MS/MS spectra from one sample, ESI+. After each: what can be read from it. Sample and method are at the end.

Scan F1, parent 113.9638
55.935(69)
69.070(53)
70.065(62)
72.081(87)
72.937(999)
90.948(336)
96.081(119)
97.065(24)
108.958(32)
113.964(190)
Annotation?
Probably not a sample metabolite as such: iron adduct ion, FeC2H4NO+. Estimated probability 0.97. Eluted at 0.1 min.

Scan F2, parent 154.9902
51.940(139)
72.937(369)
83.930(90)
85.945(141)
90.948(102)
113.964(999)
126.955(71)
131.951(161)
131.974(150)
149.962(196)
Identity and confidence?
Likely inorganic or metal-containing ion. Estimated probability 0.80. Eluted at 0.1 min.

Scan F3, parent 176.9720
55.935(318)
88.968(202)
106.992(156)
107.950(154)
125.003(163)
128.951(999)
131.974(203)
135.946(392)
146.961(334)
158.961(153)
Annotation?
Likely inorganic or metal-containing ion. Estimated probability 0.80. Eluted at 0.1 min.

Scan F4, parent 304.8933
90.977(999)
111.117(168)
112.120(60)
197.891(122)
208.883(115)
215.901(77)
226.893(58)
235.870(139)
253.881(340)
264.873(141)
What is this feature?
Likely inorganic or metal-containing ion. Estimated probability 0.80. Eluted at 0.1 min.

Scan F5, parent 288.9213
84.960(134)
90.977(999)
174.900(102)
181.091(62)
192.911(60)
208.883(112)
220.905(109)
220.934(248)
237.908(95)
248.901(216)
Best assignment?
Likely inorganic or metal-containing ion. Estimated probability 0.80. Eluted at 0.1 min.

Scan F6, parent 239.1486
73.029(335) (C3H5O2+ loss of C7H18O4)
84.960(161)
87.044(116) (C4H7O2+ loss of C6H16O4)
89.060(999) (C4H9O2+ loss of C6H14O4)
90.063(70)
90.977(80)
133.086(479) (C6H13O3+ loss of C4H10O3)
195.123(332) (C8H19O5+ loss of C2H4O)
216.951(90)
234.961(66)
What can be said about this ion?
Tentatively pentaethylene glycol, OCCOCCOCCOCCOCCO (C10H22O6, [M+H]+). Class: Organooxygen compounds. Estimated probability 0.61. Eluted at 0.1 min.
Ranked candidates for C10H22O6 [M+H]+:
  pentaethylene glycol, OCCOCCOCCOCCOCCO, p=61%
  other, p=39%

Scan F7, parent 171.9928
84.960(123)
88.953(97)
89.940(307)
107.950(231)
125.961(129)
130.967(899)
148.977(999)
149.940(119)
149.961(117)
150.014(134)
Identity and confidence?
Likely inorganic or metal-containing ion. Estimated probability 0.80. Eluted at 0.1 min.

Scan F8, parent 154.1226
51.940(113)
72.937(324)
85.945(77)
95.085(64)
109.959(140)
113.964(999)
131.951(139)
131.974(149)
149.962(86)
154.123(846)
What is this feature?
Likely inorganic or metal-containing ion. Estimated probability 0.80. Eluted at 0.1 min.

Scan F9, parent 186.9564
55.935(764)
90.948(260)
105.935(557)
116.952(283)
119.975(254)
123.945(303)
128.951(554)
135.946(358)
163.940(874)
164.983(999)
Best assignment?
Likely inorganic or metal-containing ion. Estimated probability 0.80. Eluted at 0.2 min.

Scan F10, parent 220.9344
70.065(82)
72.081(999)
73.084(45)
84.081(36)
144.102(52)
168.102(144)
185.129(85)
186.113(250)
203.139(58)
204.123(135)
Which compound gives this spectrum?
Likely inorganic or metal-containing ion. This scan alone may not settle the call. Estimated probability 0.78. Eluted at 0.2 min.

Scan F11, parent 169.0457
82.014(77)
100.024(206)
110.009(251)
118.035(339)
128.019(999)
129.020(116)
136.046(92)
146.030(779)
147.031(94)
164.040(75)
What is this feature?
Probably not a sample metabolite as such: magnesium adduct ion, MgC5H9N2O3+. This scan alone may not settle the call. Estimated probability 0.91. Eluted at 0.2 min.

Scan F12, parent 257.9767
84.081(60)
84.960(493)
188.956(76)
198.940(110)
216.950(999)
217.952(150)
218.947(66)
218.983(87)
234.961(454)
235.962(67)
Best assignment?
Likely inorganic or metal-containing ion. Estimated probability 0.80. Eluted at 0.2 min.

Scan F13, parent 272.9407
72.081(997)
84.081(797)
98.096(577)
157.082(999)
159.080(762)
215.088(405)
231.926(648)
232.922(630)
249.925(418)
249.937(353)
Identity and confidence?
Likely inorganic or metal-containing ion. This scan alone may not settle the call. Estimated probability 0.77. Eluted at 0.2 min.

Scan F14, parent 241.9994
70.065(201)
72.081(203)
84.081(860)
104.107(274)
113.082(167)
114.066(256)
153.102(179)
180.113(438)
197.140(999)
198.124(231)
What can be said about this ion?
Likely inorganic or metal-containing ion. This scan alone may not settle the call. Estimated probability 0.78. Eluted at 0.2 min.

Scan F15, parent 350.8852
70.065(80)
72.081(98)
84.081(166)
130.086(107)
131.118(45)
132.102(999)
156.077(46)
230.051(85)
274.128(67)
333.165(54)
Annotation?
Fragments with one fitting formula: 132.102 C6H14NO2+, 130.086 C6H12NO2+, 84.081 C5H10N+, 72.081 C4H10N+, 70.065 C4H8N+. Eluted at 0.2 min.

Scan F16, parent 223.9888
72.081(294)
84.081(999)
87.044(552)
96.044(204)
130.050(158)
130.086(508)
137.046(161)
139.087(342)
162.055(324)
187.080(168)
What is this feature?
Likely inorganic or metal-containing ion. This scan alone may not settle the call. Estimated probability 0.78. Eluted at 0.3 min.

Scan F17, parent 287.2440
70.065(647) (C4H8N+)
86.096(353) (C5H12N+)
97.028(306) (C5H5O2+ loss of C9H26N4)
100.076(629) (C5H10NO+ loss of C9H21N3O)
116.071(544) (C5H10NO2+ loss of C9H21N3)
126.055(999) (C6H8NO2+ loss of C8H23N3)
144.102(350) (C7H14NO2+ loss of C7H17N3)
171.149(390) (C9H19N2O+ loss of C5H12N2O)
175.119(710) (C6H15N4O2+ loss of C8H16)
186.076(488)
Identity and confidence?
Tentatively N1,N12-Diacetylspermine, CC(=O)NCCCNCCCCNCCCNC(C)=O (C14H30N4O2, [M+H]+). This scan alone may not settle the call. Estimated probability 0.68. Eluted at 0.3 min.
Ranked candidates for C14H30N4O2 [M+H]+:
  N1,N12-Diacetylspermine, CC(=O)NCCCNCCCCNCCCNC(C)=O, p=68%
  other, p=32%

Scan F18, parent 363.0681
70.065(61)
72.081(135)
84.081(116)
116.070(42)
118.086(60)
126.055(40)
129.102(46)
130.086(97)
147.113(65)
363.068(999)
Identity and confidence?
Fragments with one fitting formula: 147.113 C6H15N2O2+, 130.086 C6H12NO2+, 129.102 C6H13N2O+, 126.055 C6H8NO2+, 118.086 C5H12NO2+, 116.070 C5H10NO2+, 84.081 C5H10N+, 72.081 C4H10N+, 70.065 C4H8N+. Candidate ion formulas, none certain: C13H19N2O6S2+ 0.14; C9H17N4NaO8P+ 0.13. Eluted at 0.3 min.

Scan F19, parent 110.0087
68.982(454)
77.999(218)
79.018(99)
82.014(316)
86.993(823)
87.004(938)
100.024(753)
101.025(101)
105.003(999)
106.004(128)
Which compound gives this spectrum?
Probably not a sample metabolite as such: magnesium adduct ion, MgC3H4NO2+. Estimated probability 0.96. Eluted at 0.3 min.

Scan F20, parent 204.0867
60.045(309) (C2H6NO+ loss of C6H8O4)
70.065(999) (C4H8N+ loss of C4H6O5)
72.081(316) (C4H10N+ loss of C4H4O5)
84.081(400) (C5H10N+ loss of C3H4O5)
97.028(429) (C5H5O2+ loss of C3H9NO3)
100.076(325) (C5H10NO+ loss of C3H4O4)
112.087(282)
116.071(780) (C5H10NO2+ loss of C3H4O3)
138.055(502) (C7H8NO2+ loss of CH6O3)
186.113(305)
What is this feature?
C8H14NO5+; most likely C8H13NO5 as [M+H]+. No structure assigned. Estimated probability 0.71. Eluted at 0.3 min.

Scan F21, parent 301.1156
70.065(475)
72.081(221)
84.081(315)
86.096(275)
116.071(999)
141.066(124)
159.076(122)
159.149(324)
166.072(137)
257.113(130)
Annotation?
Fragments with one fitting formula: 166.072 C6H8N5O+, 159.149 C8H19N2O+, 159.076 C6H11N2O3+, 141.066 C6H9N2O2+, 116.071 C5H10NO2+, 86.096 C5H12N+, 84.081 C5H10N+, 72.081 C4H10N+, 70.065 C4H8N+. Eluted at 0.3 min.

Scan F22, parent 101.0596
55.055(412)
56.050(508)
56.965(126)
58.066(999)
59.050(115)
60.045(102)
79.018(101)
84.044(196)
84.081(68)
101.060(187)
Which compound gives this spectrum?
C5H9O2+; most likely C5H8O2 as [M+H]+. No structure assigned. Some main peaks are unassigned, so the spectrum may be mixed. Eluted at 0.3 min.

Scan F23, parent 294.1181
72.081(207) (C4H10N+)
86.096(210) (C5H12N+)
126.055(275) (C6H8NO2+ loss of C5H12O6)
138.055(999) (C7H8NO2+ loss of C4H12O6)
144.066(195) (C6H10NO3+ loss of C5H10O5)
168.065(216) (C8H10NO3+ loss of C3H10O5)
206.118(310)
230.139(316)
258.133(318)
276.144(484)
Annotation?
Tentatively N-Acetylmuramic Acid, CC(=O)NC1C(O)OC(CO)C(O)C1OC(C)C(=O)O (C11H19NO8, [M+H]+). Class: Organooxygen compounds. Estimated probability 0.60. Eluted at 0.4 min.
Ranked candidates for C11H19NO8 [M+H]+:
  N-Acetylmuramic Acid, CC(=O)NC1C(O)OC(CO)C(O)C1OC(C)C(=O)O, p=67%
  other, p=33%

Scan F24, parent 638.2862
59.050(51) (C3H7O+)
85.028(442) (C4H5O2+)
97.028(735) (C5H5O2+)
113.060(64) (C6H9O2+)
117.055(55) (C5H9O3+)
127.039(78) (C6H7O3+)
143.070(999) (C7H11O3+)
144.074(75)
185.081(97) (C9H13O4+)
203.092(188) (C9H15O5+)
Annotation?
C24H48NO18+; most likely C24H44O18 as [M+NH4]+. No structure assigned. Class: Organooxygen compounds. Estimated probability 0.89. Eluted at 0.4 min.

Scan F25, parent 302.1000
70.065(135) (C4H8N+)
72.081(133) (C4H10N+)
84.081(124) (C5H10N+)
86.096(145) (C5H12N+)
100.076(157) (C5H10NO+)
110.071(999)
114.091(255) (C6H12NO+ loss of C5H9KO5)
116.071(368) (C5H10NO2+ loss of C6H11KO4)
141.066(91)
302.100(185) (precursor)
What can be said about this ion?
C11H21KNO6+; most likely C11H21NO6 as [M+K]+. No structure assigned. Class: Carboxylic acids and derivatives. This ion alone may not settle the call. Estimated probability 0.89. Eluted at 0.4 min.

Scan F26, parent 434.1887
70.065(112) (C4H8N+)
72.081(281) (C4H10N+)
84.081(81) (C5H10N+)
112.112(71) (C7H14N+)
127.087(208) (C6H11N2O+)
169.097(493) (C8H13N2O2+)
201.070(292)
323.157(140) (C12H27N4O2S2+ loss of C5H5NO2)
416.178(83) (C17H30N5O3S2+ loss of H2O)
434.189(999) (precursor)
Annotation?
C17H32N5O4S2+; most likely C17H31N5O4S2 as [M+H]+. No structure assigned. Class: Carboxylic acids and derivatives. Estimated probability 0.87. Eluted at 0.4 min.

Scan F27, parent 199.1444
70.065(73) (C4H8N+ loss of C6H11NO2)
72.081(72) (C4H10N+ loss of C6H9NO2)
137.108(59) (C8H13N2+ loss of C2H6O2)
153.102(76) (C8H13N2O+ loss of C2H6O)
163.087(140)
181.097(194)
181.134(999) (C10H17N2O+ loss of H2O)
182.081(144)
182.137(115)
199.144(531) (precursor)
Annotation?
C10H19N2O2+; most likely C10H18N2O2 as [M+H]+. No structure assigned. Estimated probability 0.73. Eluted at 0.4 min.

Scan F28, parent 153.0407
95.060(29)
102.022(25)
110.035(204) (C4H4N3O+ loss of HNCO)
113.964(39)
128.046(51)
130.017(52)
136.014(100)
136.040(36)
137.071(25)
153.041(999) (precursor)
What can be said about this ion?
Tentatively Oxypurinol, O=c1nc2[nH][nH]cc-2c(=O)[nH]1 (C5H4N4O2, [M+H]+). Estimated probability 0.56. Eluted at 0.4 min.
Ranked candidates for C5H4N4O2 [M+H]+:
  Oxypurinol, O=c1nc2[nH][nH]cc-2c(=O)[nH]1, p=56%
  7-hydroxy-1H-purin-6-one, O=c1[nH]cnc2ncn(O)c12, p=5%
  other, p=39%

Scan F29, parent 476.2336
85.028(411) (C4H5O2+)
87.044(237) (C4H7O2+)
97.028(699) (C5H5O2+)
101.060(115) (C5H9O2+)
113.060(999) (C6H9O2+)
127.076(93) (C7H11O2+)
143.070(962) (C7H11O3+)
155.070(252) (C8H11O3+)
185.081(451) (C9H13O4+)
203.092(178) (C9H15O5+)
Identity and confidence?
C18H38NO13+; most likely C18H34O13 as [M+NH4]+. No structure assigned. Estimated probability 0.88. Eluted at 0.5 min.

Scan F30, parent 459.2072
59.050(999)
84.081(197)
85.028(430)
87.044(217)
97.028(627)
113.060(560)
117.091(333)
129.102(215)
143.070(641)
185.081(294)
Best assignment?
Fragments with one fitting formula: 143.070 C7H11O3+, 129.102 C6H13N2O+, 117.091 C6H13O2+, 113.060 C6H9O2+, 97.028 C5H5O2+, 87.044 C4H7O2+, 85.028 C4H5O2+, 84.081 C5H10N+, 59.050 C3H7O+. Eluted at 0.5 min.

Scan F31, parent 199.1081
121.076(327) (C7H9N2+ loss of C2H6O3)
128.951(214)
135.092(338) (C8H11N2+ loss of CH2O2 + H2O)
137.108(379) (C8H13N2+ loss of CH2O3)
151.087(226) (C8H11N2O+ loss of CH4O2)
151.123(398)
163.087(775) (C9H11N2O+ loss of 2 H2O)
181.097(548) (C9H13N2O2+ loss of H2O)
181.134(999)
199.108(854) (precursor)
Best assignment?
C9H15N2O3+; most likely C9H14N2O3 as [M+H]+. No structure assigned. Estimated probability 0.84. Eluted at 0.5 min.
Ranked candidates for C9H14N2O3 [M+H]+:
  2-Methyl-3-(2',3',4'-trihydroxybutyl)pyrazine, Cc1nccnc1CC(O)C(O)CO, p=33%
  4-(6-methylpyrazin-2-yl)butane-1,2,3-triol, Cc1cncc(CC(O)C(O)CO)n1, p=4%
  other, p=63%

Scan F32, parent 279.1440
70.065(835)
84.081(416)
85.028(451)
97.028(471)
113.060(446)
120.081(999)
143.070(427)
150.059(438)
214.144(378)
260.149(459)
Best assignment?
Fragments with one fitting formula: 143.070 C7H11O3+, 120.081 C8H10N+, 113.060 C6H9O2+, 85.028 C4H5O2+, 84.081 C5H10N+, 70.065 C4H8N+. Eluted at 0.5 min.

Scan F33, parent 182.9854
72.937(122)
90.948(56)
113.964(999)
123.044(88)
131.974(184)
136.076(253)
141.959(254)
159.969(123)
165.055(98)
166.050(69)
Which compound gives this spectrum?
Probably not a sample metabolite as such: iron adduct ion, FeC5H7N2O2+. Estimated probability 0.77. Eluted at 0.5 min.

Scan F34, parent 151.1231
70.065(48) (C4H8N+ loss of C5H7N)
72.081(39)
82.014(29)
86.993(23)
100.024(68)
105.003(24)
110.009(49)
128.019(154)
134.097(999) (C9H12N+ loss of NH3)
135.100(105)
What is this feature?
Ion formula probably C9H15N2+. The call may need more than this one scan. Estimated probability 0.82. Eluted at 0.5 min.

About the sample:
Source: Homo sapiens
Acquired on: Q Exactive
Preparation in this study: Stool extracts analysed by LC-MS/MS on a Q Exactive with data-dependent acquisition.
Study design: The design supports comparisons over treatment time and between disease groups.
Clinical group: ulcerative colitis
Material: feces
Time: week 6
Study: Untargeted Metabolomics Samples UCSD
Keywords: untargeted metabolomics, LCMS
MassIVE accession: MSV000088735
